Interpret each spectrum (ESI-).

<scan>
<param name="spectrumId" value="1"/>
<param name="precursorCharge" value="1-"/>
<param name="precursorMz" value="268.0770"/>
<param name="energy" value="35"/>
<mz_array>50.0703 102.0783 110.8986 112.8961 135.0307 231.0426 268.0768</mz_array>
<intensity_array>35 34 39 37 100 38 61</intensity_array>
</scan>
Composition C10H11N4O5-; not identified further. What was isolated is the M+1 isotope of that ion. Eluted at 4.6 min.

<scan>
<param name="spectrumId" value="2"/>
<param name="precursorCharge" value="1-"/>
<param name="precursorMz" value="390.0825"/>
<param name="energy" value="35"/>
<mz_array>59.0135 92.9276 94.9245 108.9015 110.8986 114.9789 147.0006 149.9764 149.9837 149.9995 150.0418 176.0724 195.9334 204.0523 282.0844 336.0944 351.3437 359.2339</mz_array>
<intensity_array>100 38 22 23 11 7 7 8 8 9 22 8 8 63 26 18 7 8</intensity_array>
<assignment>"C2H3O2-" "" "" "" "" "" "C9H4Cl-" "" "" "" "C5H4N5O-" "" "" "C8H6N5O2-" "" "C13H14N5O6- loss of H3ClO" "" ""</assignment>
</scan>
C13H17ClN5O7-; most likely C13H17N5O7 as [M+Cl]-. No structure assigned. Class: Purine nucleosides. Another ion of the same compound would help confirm this. Eluted at 4.6 min.

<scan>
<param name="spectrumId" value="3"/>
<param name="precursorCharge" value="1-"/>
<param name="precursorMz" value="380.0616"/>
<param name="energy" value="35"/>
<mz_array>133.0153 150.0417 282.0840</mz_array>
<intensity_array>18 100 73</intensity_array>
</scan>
Neutral losses: H3PO4 to 282.0840. Eluted at 4.8 min.

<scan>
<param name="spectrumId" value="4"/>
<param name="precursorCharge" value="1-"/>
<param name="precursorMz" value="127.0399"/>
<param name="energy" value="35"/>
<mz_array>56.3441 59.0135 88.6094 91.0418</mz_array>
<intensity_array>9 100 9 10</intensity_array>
<assignment>"" "C2H3O2- loss of C4H4O" "" ""</assignment>
</scan>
Composition C6H7O3-; not identified further. A better scan would help confirm this. Eluted at 4.9 min.

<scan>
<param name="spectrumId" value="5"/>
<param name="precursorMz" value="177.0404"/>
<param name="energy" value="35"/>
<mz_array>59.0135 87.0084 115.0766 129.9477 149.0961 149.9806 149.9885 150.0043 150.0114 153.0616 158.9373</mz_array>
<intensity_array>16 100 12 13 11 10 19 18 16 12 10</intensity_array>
<assignment>"C2H3O2-" "C3H3O3- loss of C3H6O3" "" "" "" "" "" "" "" "" ""</assignment>
</scan>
Composition C6H9O6-; not identified further. A better scan would help confirm this. Eluted at 4.9 min.

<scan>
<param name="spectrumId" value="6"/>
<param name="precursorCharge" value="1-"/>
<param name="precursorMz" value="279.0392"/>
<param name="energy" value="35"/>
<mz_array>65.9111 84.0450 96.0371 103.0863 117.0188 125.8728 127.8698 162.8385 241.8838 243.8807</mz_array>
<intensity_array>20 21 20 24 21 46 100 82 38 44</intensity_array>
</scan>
Likely inorganic or metal-containing ion. Eluted at 5.0 min.

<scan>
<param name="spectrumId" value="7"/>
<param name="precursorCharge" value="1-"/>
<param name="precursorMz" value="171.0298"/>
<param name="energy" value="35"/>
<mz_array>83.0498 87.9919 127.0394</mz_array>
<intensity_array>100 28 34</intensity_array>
<assignment>"C5H7O- loss of C2O4" "" "C6H7O3- loss of CO2"</assignment>
</scan>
C7H7O5-; most likely C7H8O5 as [M-H]-. No structure assigned. Eluted at 5.0 min.
Structure candidates for C7H8O5 [M-H]-, most likely first: 2-oxohept-4-enedioate, O=C(O)CC=CCC(=O)C(=O)O, p=11%; CC1(C(=O)O)CC(=O)OC(=O)C1 (in silico), p=5%; something else, p=84%

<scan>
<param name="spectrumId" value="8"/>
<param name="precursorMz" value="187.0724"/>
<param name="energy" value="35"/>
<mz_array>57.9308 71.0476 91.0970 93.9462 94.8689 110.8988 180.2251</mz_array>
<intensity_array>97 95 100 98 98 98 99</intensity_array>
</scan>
Tentative composition C7H11N2O4-. Much of the strong signal is not assigned to this ion. The spectrum may be mixed. Eluted at 5.0 min.

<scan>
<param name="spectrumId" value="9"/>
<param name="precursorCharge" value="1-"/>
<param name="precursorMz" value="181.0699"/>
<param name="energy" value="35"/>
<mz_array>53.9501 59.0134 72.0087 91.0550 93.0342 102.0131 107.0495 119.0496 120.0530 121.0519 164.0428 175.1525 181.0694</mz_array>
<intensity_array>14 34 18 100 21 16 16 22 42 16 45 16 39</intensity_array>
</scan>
Tentative composition C9H10NO3-. Class: Carboxylic acids and derivatives. What was isolated is the M+1 isotope of that ion. Eluted at 5.6 min.

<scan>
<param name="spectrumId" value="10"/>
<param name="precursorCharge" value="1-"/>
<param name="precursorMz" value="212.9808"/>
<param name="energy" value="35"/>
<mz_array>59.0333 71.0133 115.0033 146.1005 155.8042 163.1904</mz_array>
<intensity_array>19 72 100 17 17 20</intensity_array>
<assignment>"" "C3H3O2-" "C4H3O4- loss of H3PO4" "" "" ""</assignment>
</scan>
Tentative composition C4H6O8P-. Eluted at 5.9 min.
Structure candidates for C3H5O6P [M+HCOO]-, most likely first: Phosphoenolpyruvate, C=C(OP(=O)(O)O)C(=O)O, p=11%; something else, p=89%

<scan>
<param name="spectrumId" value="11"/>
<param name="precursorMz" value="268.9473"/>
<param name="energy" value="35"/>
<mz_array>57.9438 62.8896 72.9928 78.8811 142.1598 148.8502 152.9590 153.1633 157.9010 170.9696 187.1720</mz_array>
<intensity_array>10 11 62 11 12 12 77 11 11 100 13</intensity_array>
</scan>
Neutral losses: H3PO4 to 170.9696. Eluted at 6.0 min.

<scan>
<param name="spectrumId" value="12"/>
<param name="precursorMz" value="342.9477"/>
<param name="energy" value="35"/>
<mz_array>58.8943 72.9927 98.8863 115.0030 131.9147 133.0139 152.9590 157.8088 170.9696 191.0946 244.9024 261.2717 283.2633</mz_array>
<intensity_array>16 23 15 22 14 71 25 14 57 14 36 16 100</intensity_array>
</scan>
Possibly a dimer of the ion at 170.9696. Eluted at 6.0 min.

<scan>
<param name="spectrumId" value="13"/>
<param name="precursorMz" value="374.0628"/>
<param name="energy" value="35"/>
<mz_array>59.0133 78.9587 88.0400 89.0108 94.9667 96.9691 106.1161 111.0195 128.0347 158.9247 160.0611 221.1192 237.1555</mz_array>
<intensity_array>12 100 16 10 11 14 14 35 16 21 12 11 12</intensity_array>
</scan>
No confident match or formula. Eluted at 6.0 min.

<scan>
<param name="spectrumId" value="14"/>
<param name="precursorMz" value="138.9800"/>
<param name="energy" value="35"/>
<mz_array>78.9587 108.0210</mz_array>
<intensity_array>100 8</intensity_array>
<assignment>"O3P- loss of C2H4O2" ""</assignment>
</scan>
Tentative composition C2H4O5P-. Eluted at 6.3 min.

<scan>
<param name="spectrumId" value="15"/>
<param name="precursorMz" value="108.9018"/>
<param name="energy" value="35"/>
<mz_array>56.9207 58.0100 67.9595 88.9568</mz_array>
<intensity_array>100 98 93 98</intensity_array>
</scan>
Likely inorganic or metal-containing ion. Eluted at 6.6 min.

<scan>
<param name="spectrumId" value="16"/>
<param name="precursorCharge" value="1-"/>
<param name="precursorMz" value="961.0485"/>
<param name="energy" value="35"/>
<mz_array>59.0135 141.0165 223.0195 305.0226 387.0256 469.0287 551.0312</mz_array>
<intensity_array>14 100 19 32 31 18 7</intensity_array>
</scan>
Reads as salt cluster ion (C24H36O24Na11-). Eluted at 7.5 min.

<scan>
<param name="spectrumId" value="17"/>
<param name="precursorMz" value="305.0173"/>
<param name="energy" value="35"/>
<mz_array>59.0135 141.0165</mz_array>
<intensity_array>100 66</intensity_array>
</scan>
Reads as salt cluster ion (C8H12O8Na3-). Eluted at 7.5 min.

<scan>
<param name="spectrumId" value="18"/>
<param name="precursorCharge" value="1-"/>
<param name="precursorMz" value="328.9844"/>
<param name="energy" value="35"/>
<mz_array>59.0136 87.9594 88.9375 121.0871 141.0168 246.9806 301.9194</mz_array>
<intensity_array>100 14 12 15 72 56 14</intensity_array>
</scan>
Not annotated. Eluted at 7.6 min.

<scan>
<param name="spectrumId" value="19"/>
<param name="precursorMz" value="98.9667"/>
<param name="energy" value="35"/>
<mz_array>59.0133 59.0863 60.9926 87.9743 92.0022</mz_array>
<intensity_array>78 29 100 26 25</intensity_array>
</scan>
No annotation. Eluted at 10.0 min.

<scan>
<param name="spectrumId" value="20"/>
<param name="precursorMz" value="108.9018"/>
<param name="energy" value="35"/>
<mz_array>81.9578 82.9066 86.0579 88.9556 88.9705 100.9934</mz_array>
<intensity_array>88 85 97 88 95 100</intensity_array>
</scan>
Likely inorganic or metal-containing ion. Eluted at 11.3 min.

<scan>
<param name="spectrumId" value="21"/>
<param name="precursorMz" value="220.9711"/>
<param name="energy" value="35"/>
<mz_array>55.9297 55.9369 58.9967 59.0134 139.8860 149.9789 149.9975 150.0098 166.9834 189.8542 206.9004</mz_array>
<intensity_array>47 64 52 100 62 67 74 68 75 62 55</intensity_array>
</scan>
Likely inorganic or metal-containing ion. Eluted at 12.8 min.

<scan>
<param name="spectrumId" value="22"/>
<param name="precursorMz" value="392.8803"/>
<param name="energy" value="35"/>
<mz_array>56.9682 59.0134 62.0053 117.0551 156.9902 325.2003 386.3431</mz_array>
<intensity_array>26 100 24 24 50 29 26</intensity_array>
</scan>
Not annotated. Eluted at 17.0 min.

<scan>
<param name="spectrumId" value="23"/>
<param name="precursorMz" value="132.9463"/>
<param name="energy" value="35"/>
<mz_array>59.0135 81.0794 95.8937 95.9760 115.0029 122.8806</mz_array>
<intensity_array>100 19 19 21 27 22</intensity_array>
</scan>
Unknown. Eluted at 18.5 min.

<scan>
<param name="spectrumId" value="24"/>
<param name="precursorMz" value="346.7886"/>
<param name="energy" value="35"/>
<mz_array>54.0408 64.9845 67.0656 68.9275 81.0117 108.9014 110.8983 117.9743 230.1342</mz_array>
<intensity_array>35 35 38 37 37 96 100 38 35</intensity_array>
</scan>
Likely inorganic or metal-containing ion. Eluted at 20.2 min.

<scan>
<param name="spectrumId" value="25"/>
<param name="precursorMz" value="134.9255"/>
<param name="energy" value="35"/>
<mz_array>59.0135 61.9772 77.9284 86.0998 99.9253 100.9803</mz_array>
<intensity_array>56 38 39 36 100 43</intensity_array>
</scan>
Likely inorganic or metal-containing ion. The spectrum may be mixed. Eluted at 21.1 min.

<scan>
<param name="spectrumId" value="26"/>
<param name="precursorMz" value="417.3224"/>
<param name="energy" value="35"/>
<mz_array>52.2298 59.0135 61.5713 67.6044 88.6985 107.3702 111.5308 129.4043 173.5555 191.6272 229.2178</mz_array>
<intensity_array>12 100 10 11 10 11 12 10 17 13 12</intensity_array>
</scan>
Tentative composition C23H45O6-. A better scan would help confirm this. Eluted at 21.8 min.

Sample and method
Organism: Vibrio cholerae
MS platform: Thermo Fusion Orbitrap
Study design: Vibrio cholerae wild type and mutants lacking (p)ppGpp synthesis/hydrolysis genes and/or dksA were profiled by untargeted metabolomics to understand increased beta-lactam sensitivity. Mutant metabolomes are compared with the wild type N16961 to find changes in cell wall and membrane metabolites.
Sample metadata: method: hilic neg; material: bacterial cells; strain: N16961 background; sample source: Bacterial origin; factor: mutanat
Project: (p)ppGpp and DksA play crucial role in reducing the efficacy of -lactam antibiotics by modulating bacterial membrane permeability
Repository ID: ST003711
